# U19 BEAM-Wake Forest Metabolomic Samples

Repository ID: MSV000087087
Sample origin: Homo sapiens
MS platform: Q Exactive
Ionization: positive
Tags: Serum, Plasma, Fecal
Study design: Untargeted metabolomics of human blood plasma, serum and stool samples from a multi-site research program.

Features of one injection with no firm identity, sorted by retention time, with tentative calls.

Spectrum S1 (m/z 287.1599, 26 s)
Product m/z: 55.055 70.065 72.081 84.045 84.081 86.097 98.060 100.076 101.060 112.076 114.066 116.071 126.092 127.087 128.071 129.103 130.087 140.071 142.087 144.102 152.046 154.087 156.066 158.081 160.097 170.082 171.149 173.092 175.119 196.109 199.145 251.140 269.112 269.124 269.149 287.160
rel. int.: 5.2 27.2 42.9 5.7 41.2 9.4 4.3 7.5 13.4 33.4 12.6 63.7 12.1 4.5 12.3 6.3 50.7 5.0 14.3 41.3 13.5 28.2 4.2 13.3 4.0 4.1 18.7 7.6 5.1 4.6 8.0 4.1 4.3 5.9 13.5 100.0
Ion C13H23N2O5+, likely [M+H]+ of C13H22N2O5; structure open. (p = 0.77).
Annotated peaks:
  55.055 C4H7+
  70.065 C4H8N+
  72.081 C4H10N+
  84.045 C4H6NO+
  84.081 C5H10N+
  86.097 C5H12N+
  98.060 C5H8NO+
  100.076 C5H10NO+
  101.060 C5H9O2+
  112.076 C6H10NO+
  116.071 C5H10NO2+
  126.092 C7H12NO+
  127.087 C6H11N2O+
  128.071 C6H10NO2+
  129.103 C6H13N2O+
  130.087 C6H12NO2+
  140.071 C7H10NO2+
  142.087 C7H12NO2+
  144.102 C7H14NO2+
  154.087 C8H12NO2+
  156.066 C7H10NO3+
  158.081 C7H12NO3+
  160.097 C7H14NO3+
  170.082 C8H12NO3+
  171.149 C9H19N2O+
  173.092 C7H13N2O3+
  199.145 C10H19N2O2+ (loss of C3H4O3)
  251.140 C13H19N2O3+ (loss of 2 H2O)
  269.149 C13H21N2O4+ (loss of H2O)
  287.160 C13H23N2O5+ (precursor)

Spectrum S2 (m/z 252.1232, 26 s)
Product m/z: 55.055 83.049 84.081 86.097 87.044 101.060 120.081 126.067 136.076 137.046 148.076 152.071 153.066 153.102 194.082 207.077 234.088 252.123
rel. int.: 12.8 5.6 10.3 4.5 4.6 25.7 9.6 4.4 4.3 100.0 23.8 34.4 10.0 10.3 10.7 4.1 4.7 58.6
Ion formula probably C13H18NO4+. (p = 0.77).
Annotated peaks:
  55.055 C4H7+
  83.049 C5H7O+
  84.081 C5H10N+
  86.097 C5H12N+
  87.044 C4H7O2+
  101.060 C5H9O2+
  120.081 C8H10N+
  136.076 C8H10NO+
  148.076 C9H10NO+
  152.071 C8H10NO2+
  194.082 C10H12NO3+ (loss of C3H6O)
  252.123 C13H18NO4+ (precursor)

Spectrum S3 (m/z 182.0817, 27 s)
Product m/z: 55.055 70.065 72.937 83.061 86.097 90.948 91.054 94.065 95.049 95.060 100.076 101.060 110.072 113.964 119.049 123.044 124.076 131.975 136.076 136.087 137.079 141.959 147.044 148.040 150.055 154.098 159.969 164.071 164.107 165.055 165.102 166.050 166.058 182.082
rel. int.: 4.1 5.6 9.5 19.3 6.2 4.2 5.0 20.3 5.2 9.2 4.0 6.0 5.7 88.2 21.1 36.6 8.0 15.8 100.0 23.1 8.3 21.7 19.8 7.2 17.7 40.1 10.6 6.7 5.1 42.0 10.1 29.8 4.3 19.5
[M+H]+ of C9H11NO3, probably Tyrosine, NC(Cc1ccc(O)cc1)C(=O)O. (p = 0.90).
Possible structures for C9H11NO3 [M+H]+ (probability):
  Tyrosine, NC(Cc1ccc(O)cc1)C(=O)O (0.90)
  not listed (0.10)
Annotated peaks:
  55.055 C4H7+
  70.065 C4H8N+
  91.054 C7H7+ benzyl/tropylium
  94.065 C6H8N+ (loss of C3H4O3)
  95.049 C6H7O+ (loss of C3H5NO2)
  100.076 C5H10NO+ (loss of C4H2O2)
  101.060 C5H9O2+ (loss of C4H3NO)
  119.049 C8H7O+ (loss of CH5NO2)
  123.044 C7H7O2+ (loss of C2H5NO)
  124.076 C7H10NO+ (loss of C2H2O2)
  136.076 C8H10NO+ tyrosine immonium
  147.044 C9H7O2+ (loss of H2O + NH3)
  148.040 C8H6NO2+ (loss of CH6O)
  150.055 C8H8NO2+ (loss of CH4O)
  164.071 C9H10NO2+ (loss of H2O)
  165.055 C9H9O3+ (loss of NH3)
  166.050 C8H8NO3+ (loss of CH4)
  182.082 C9H12NO3+ (precursor)

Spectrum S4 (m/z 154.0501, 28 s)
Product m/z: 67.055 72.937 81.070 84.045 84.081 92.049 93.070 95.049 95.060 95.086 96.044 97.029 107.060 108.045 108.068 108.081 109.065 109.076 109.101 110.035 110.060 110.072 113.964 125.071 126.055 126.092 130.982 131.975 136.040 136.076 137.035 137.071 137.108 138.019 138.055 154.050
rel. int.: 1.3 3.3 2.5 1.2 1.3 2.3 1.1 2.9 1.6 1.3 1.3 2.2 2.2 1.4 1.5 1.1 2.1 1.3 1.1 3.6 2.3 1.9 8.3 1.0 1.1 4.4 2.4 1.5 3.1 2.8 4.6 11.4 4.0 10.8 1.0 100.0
Ion C7H8NO3+, likely [M+H]+ of C7H7NO3; structure open.

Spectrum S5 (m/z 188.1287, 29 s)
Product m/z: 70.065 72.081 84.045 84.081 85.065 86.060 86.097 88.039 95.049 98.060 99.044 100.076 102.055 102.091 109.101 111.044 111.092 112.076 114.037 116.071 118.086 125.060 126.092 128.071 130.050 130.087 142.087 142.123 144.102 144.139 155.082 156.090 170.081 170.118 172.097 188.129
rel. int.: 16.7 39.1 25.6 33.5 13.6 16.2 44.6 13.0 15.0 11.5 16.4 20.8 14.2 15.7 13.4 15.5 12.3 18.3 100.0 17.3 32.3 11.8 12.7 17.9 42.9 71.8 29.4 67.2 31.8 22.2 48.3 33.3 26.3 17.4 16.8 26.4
Ion formula probably C9H18NO3+. (p = 0.80).
Annotated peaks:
  70.065 C4H8N+
  72.081 C4H10N+
  84.045 C4H6NO+
  84.081 C5H10N+
  85.065 C5H9O+
  86.060 C4H8NO+
  86.097 C5H12N+
  88.039 C3H6NO2+
  95.049 C6H7O+ (loss of C3H11NO2)
  98.060 C5H8NO+ (loss of C4H10O2)
  99.044 C5H7O2+ (loss of C4H11NO)
  100.076 C5H10NO+ (loss of C4H8O2)
  102.055 C4H8NO2+ (loss of C5H10O)
  102.091 C5H12NO+ (loss of C4H6O2)
  109.101 C8H13+ (loss of CH5NO3)
  111.044 C6H7O2+ (loss of C3H11NO)
  112.076 C6H10NO+ (loss of C3H8O2)
  116.071 C5H10NO2+ (loss of C4H8O)
  118.086 C5H12NO2+ (loss of C4H6O)
  125.060 C7H9O2+ (loss of C2H9NO)
  126.092 C7H12NO+ (loss of C2H6O2)
  128.071 C6H10NO2+ (loss of C3H8O)
  130.050 C5H8NO3+ (loss of C4H10)
  130.087 C6H12NO2+ (loss of C3H6O)
  142.087 C7H12NO2+ (loss of C2H6O)
  142.123 C8H16NO+ (loss of CH2O2)
  144.102 C7H14NO2+ (loss of C2H4O)
  144.139 C8H18NO+ (loss of CO2)
  170.118 C9H16NO2+ (loss of H2O)
  172.097 C8H14NO3+ (loss of CH4)
  188.129 C9H18NO3+ (precursor)

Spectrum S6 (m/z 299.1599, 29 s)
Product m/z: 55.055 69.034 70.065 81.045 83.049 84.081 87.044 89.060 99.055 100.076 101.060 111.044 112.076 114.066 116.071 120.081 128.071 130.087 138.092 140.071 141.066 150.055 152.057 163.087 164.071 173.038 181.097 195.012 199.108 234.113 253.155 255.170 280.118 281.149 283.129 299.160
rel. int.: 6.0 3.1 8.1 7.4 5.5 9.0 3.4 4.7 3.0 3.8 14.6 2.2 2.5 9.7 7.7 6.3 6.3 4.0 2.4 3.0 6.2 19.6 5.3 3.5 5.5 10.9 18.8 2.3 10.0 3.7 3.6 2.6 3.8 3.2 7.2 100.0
Ion C14H23N2O5+, likely [M+H]+ of C14H22N2O5; structure open. A better scan would help confirm this. (p = 0.72).
Annotated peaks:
  55.055 C4H7+
  69.034 C4H5O+
  70.065 C4H8N+
  81.045 C4H5N2+
  83.049 C5H7O+
  84.081 C5H10N+
  87.044 C4H7O2+
  89.060 C4H9O2+
  99.055 C4H7N2O+
  100.076 C5H10NO+
  101.060 C5H9O2+
  111.044 C6H7O2+
  112.076 C6H10NO+
  116.071 C5H10NO2+
  120.081 C8H10N+
  128.071 C6H10NO2+
  130.087 C6H12NO2+
  138.092 C8H12NO+
  140.071 C7H10NO2+
  141.066 C6H9N2O2+
  150.055 C8H8NO2+
  163.087 C9H11N2O+
  164.071 C9H10NO2+
  181.097 C9H13N2O2+
  199.108 C9H15N2O3+
  234.113 C13H16NO3+ (loss of CH7NO2)
  253.155 C13H21N2O3+ (loss of CH2O2)
  255.170 C13H23N2O3+ (loss of CO2)
  281.149 C14H21N2O4+ (loss of H2O)
  283.129 C13H19N2O5+ (loss of CH4)
  299.160 C14H23N2O5+ (precursor)

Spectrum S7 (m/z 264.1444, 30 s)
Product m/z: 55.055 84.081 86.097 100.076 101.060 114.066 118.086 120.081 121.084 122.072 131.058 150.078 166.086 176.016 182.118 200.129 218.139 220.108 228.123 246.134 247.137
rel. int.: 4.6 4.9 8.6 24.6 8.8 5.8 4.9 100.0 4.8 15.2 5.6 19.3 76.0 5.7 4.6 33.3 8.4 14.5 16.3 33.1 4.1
Ion C11H22NO6+, likely [M+H]+ of C11H21NO6; structure open. Likely class: Carboxylic acids and derivatives. (p = 0.83).
Annotated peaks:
  55.055 C4H7+
  84.081 C5H10N+
  86.097 C5H12N+
  100.076 C5H10NO+
  101.060 C5H9O2+
  118.086 C5H12NO2+
  120.081 C8H10N+
  166.086 C9H12NO2+ (loss of C2H10O4)
  182.118 C10H16NO2+ (loss of CH6O4)
  200.129 C10H18NO3+ (loss of CH2O2 + H2O)
  218.139 C10H20NO4+ (loss of CH2O2)
  228.123 C11H18NO4+ (loss of 2 H2O)
  246.134 C11H20NO5+ (loss of H2O)

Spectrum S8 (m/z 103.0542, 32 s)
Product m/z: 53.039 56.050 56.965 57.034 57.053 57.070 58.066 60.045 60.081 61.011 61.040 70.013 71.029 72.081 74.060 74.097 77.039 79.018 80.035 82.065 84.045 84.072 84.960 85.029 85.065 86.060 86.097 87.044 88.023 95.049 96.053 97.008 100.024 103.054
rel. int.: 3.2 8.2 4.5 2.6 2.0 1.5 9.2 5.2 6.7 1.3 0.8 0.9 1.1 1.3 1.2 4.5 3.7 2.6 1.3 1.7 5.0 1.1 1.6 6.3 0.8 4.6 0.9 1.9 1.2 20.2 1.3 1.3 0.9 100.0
Ion formula C8H7+; adduct and structure open. This ion alone may not settle the call.

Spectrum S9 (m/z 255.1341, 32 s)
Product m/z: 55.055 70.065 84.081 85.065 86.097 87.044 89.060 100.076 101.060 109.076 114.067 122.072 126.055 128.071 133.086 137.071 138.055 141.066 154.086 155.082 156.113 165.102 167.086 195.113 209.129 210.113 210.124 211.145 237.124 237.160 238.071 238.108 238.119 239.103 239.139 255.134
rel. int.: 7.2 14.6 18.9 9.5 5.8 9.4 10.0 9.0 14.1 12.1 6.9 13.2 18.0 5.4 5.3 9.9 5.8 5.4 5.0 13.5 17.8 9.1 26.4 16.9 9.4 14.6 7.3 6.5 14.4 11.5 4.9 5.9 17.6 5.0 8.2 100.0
Ion C12H19N2O4+, likely [M+H]+ of C12H18N2O4; structure open. (p = 0.84).
Annotated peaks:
  55.055 C4H7+
  70.065 C4H8N+
  84.081 C5H10N+
  85.065 C5H9O+
  86.097 C5H12N+
  87.044 C4H7O2+
  89.060 C4H9O2+
  100.076 C5H10NO+
  101.060 C5H9O2+
  109.076 C6H9N2+
  126.055 C6H8NO2+
  128.071 C6H10NO2+
  133.086 C6H13O3+
  137.071 C7H9N2O+
  138.055 C7H8NO2+
  141.066 C6H9N2O2+
  154.086 C8H12NO2+
  155.082 C7H11N2O2+
  165.102 C9H13N2O+ (loss of C3H6O3)
  195.113 C10H15N2O2+ (loss of C2H4O2)
  209.129 C11H17N2O2+ (loss of CH2O2)
  210.113 C11H16NO3+ (loss of CH3NO)
  211.145 C11H19N2O2+ (loss of CO2)
  237.124 C12H17N2O3+ (loss of H2O)
  238.108 C12H16NO4+ (loss of NH3)
  239.103 C11H15N2O4+ (loss of CH4)
  255.134 C12H19N2O4+ (precursor)

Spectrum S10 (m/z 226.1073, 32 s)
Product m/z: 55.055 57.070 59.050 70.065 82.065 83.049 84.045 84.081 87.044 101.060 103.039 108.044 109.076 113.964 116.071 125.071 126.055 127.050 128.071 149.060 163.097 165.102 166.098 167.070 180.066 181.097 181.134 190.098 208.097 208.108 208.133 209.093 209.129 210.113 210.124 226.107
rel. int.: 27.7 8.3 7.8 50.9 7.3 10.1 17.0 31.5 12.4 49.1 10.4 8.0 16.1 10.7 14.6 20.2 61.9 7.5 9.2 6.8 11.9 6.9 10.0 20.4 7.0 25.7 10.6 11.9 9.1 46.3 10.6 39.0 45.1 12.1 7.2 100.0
Ion formula probably C11H16NO4+. (p = 0.87).
Annotated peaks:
  55.055 C4H7+
  57.070 C4H9+
  59.050 C3H7O+
  70.065 C4H8N+
  82.065 C5H8N+
  83.049 C5H7O+
  84.045 C4H6NO+
  84.081 C5H10N+
  87.044 C4H7O2+
  101.060 C5H9O2+
  103.039 C4H7O3+
  108.044 C6H6NO+
  116.071 C5H10NO2+
  126.055 C6H8NO2+
  128.071 C6H10NO2+ (loss of C5H6O2)
  149.060 C9H9O2+ (loss of C2H7NO2)
  167.070 C9H11O3+ (loss of C2H5NO)
  180.066 C9H10NO3+ (loss of C2H6O)
  208.097 C11H14NO3+ (loss of H2O)
  226.107 C11H16NO4+ (precursor)

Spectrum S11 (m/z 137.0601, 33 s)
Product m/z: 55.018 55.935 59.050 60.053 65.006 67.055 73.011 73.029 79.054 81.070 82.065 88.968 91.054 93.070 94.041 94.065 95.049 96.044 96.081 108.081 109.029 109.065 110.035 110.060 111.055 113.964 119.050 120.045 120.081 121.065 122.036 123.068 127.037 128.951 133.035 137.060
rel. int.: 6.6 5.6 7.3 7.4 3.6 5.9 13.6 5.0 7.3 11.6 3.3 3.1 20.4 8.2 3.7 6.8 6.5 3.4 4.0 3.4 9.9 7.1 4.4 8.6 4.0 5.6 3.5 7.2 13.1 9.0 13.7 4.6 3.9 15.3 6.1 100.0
Neutral losses: CO to 109.065, C2H4 to 109.029, CO2 to 93.070, CH2O2 to 91.054. Low-mass fragments fit 121.065 C8H9O+, 110.035 C4H4N3O+, 109.065 C7H9O+, 109.029 C6H5O2+, 96.044 C5H6NO+, 95.049 C6H7O+, 93.070 C7H9+, 91.054 C7H7+, 81.070 C6H9+, 79.054 C6H7+, 67.055 C5H7+, 59.050 C3H7O+, 55.018 C3H3O+.

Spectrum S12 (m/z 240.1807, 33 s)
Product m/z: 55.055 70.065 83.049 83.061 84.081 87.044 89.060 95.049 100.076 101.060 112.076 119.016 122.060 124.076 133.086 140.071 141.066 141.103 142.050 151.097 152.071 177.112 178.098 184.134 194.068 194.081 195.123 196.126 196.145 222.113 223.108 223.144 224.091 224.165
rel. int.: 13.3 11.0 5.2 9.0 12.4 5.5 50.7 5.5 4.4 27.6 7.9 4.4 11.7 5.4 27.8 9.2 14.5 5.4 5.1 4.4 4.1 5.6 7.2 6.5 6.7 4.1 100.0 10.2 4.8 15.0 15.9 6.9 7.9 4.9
Ion formula probably C10H26NO5+. (p = 0.60).
Possible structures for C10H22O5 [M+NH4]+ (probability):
  3,6,9,12-Tetraoxatetradecan-1-ol, CCOCCOCCOCCOCCO (0.11)
  not listed (0.89)
Annotated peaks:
  55.055 C4H7+
  83.049 C5H7O+
  87.044 C4H7O2+
  89.060 C4H9O2+
  95.049 C6H7O+
  101.060 C5H9O2+
  151.097 C6H15O4+ (loss of C4H11NO)
  177.112 C8H17O4+ (loss of C2H9NO)
  195.123 C8H19O5+ (loss of C2H7N)

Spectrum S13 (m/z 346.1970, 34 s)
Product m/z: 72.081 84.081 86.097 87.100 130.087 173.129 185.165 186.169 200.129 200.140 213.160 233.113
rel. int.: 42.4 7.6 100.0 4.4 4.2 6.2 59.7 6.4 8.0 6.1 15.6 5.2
Ion C15H28N3O6+, likely [M+H]+ of C15H27N3O6; structure open. (p = 0.96).
Possible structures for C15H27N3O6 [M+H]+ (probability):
  Val-Leu-Asp, CC(C)CC(NC(=O)C(N)C(C)C)C(=O)NC(CC(=O)O)C(=O)O (0.11)
  Val-Ile-Asp, CCC(C)C(NC(=O)C(N)C(C)C)C(=O)NC(CC(=O)O)C(=O)O (0.05)
  Leu-Val-Asp, CC(C)CC(N)C(=O)NC(C(=O)NC(CC(=O)O)C(=O)O)C(C)C (0.03)
  not listed (0.81)
Annotated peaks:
  72.081 C4H10N+
  84.081 C5H10N+
  86.097 C5H12N+
  130.087 C6H12NO2+
  173.129 C8H17N2O2+
  185.165 C10H21N2O+
  200.129 C10H18NO3+
  200.140 C9H18N3O2+
  213.160 C11H21N2O2+
  233.113 C9H17N2O5+

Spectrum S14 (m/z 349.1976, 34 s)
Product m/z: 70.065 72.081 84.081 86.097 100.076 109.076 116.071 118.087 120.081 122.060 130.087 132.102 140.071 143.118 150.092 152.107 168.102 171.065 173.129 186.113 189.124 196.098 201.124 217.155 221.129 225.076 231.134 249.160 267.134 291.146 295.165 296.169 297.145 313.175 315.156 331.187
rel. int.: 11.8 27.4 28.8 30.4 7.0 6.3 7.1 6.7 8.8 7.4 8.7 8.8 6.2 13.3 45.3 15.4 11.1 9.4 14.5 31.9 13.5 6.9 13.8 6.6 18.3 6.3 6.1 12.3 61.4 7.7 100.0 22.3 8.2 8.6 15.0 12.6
Ion C15H29N2O7+, likely [M+H]+ of C15H28N2O7; structure open. Likely class: Carboxylic acids and derivatives. (p = 0.88).
Annotated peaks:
  70.065 C4H8N+
  72.081 C4H10N+
  84.081 C5H10N+
  86.097 C5H12N+
  100.076 C5H10NO+
  109.076 C6H9N2+
  116.071 C5H10NO2+
  118.087 C5H12NO2+
  120.081 C8H10N+
  122.060 C7H8NO+
  130.087 C6H12NO2+
  132.102 C6H14NO2+
  140.071 C7H10NO2+
  143.118 C7H15N2O+
  150.092 C9H12NO+
  152.107 C9H14NO+
  168.102 C9H14NO2+
  171.065 C8H11O4+
  173.129 C8H17N2O2+
  186.113 C9H16NO3+
  189.124 C8H17N2O3+
  201.124 C9H17N2O3+
  217.155 C10H21N2O3+
  221.129 C12H17N2O2+
  231.134 C10H19N2O4+
  249.160 C14H21N2O2+
  267.134 C13H19N2O4+ (loss of C2H10O3)
  295.165 C15H23N2O4+ (loss of 3 H2O)
  297.145 C14H21N2O5+ (loss of CH8O2)
  315.156 C14H23N2O6+ (loss of CH6O)
  331.187 C15H27N2O6+ (loss of H2O)

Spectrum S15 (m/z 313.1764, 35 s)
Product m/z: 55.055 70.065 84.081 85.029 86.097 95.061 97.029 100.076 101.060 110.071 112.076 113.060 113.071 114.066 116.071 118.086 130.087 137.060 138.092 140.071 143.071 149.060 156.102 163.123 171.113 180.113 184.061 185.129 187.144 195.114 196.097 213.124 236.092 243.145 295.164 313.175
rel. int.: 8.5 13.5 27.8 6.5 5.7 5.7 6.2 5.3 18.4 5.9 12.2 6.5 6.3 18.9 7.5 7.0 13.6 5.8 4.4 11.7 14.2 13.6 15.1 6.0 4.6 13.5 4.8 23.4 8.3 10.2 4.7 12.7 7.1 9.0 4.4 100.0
Low-mass fragments fit 171.113 C8H15N2O2+, 163.123 C10H15N2+, 156.102 C8H14NO2+, 143.071 C7H11O3+, 140.071 C7H10NO2+, 138.092 C8H12NO+, 137.060 C8H9O2+, 130.087 C6H12NO2+, 118.086 C5H12NO2+, 116.071 C5H10NO2+, 114.066 C4H8N3O+, 113.071 C5H9N2O+, 113.060 C6H9O2+, 112.076 C6H10NO+, 110.071 C5H8N3+, 101.060 C5H9O2+, 100.076 C5H10NO+, 97.029 C5H5O2+, 95.061 C5H7N2+, 86.097 C5H12N+, 85.029 C4H5O2+, 84.081 C5H10N+, 70.065 C4H8N+, 55.055 C4H7+.

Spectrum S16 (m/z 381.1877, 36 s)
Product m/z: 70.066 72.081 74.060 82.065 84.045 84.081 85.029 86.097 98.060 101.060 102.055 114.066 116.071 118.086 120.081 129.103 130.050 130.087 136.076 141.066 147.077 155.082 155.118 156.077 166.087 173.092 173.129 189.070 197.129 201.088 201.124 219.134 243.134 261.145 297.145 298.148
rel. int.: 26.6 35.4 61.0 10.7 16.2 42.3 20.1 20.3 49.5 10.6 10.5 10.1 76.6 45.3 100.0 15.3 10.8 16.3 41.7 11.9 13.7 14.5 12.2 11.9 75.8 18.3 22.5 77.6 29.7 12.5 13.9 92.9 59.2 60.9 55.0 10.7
Ion C15H29N2O9+, likely [M+H]+ of C15H28N2O9; structure open. (p = 0.81).
Annotated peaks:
  70.066 C4H8N+
  72.081 C4H10N+
  74.060 C3H8NO+
  82.065 C5H8N+
  84.045 C4H6NO+
  84.081 C5H10N+
  85.029 C4H5O2+
  86.097 C5H12N+
  98.060 C5H8NO+
  101.060 C5H9O2+
  102.055 C4H8NO2+
  116.071 C5H10NO2+
  118.086 C5H12NO2+
  120.081 C8H10N+
  129.103 C6H13N2O+
  130.050 C5H8NO3+
  130.087 C6H12NO2+
  136.076 C8H10NO+
  141.066 C6H9N2O2+
  147.077 C5H11N2O3+
  155.082 C7H11N2O2+
  155.118 C8H15N2O+
  166.087 C9H12NO2+
  173.092 C7H13N2O3+
  173.129 C8H17N2O2+
  197.129 C10H17N2O2+
  201.088 C8H13N2O4+
  201.124 C9H17N2O3+
  219.134 C9H19N2O4+
  243.134 C11H19N2O4+
  261.145 C11H21N2O5+
  297.145 C14H21N2O5+ (loss of CH8O4)
